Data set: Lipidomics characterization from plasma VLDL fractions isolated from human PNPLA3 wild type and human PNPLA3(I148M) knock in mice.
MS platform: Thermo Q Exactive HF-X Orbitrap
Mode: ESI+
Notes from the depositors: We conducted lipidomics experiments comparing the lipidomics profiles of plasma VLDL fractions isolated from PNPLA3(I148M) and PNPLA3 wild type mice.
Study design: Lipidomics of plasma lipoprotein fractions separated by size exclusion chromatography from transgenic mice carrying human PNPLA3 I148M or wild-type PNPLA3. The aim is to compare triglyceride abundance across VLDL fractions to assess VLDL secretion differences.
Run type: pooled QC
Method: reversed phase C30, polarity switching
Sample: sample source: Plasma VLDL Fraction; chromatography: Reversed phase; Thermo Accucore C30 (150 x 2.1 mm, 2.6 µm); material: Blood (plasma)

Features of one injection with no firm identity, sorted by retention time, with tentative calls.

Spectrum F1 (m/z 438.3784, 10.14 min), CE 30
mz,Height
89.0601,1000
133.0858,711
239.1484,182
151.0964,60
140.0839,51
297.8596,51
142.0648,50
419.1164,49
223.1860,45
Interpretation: Likely formula C23H48O6 ([M+NH4]+, ion C23H52NO6+). Class: Organooxygen compounds.
Annotated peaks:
- 151.0964 C6H15O4+
- 239.1484 C10H23O6+ loss of C13H29N
Structure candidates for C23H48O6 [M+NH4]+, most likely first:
- 2-[2-[2-[2-(2-tridecoxyethoxy)ethoxy]ethoxy]ethoxy]ethanol, CCCCCCCCCCCCCOCCOCCOCCOCCOCCO, p=13%
- CCCCCCCCCCCC(C)OCCOCCOCCOCCOCCO (in silico), p=8%
- CCCCCCCC(CCCCC)OCCOCCOCCOCCOCCO, p=3%
- something else, p=76%

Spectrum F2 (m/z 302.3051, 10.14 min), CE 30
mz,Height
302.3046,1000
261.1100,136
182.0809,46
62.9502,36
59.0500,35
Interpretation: Best ion formula, uncertain: C18H40NO2+.

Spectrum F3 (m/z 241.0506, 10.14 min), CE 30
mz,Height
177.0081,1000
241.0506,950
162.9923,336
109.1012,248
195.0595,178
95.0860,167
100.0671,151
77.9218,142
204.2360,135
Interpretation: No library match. Formula: undetermined.
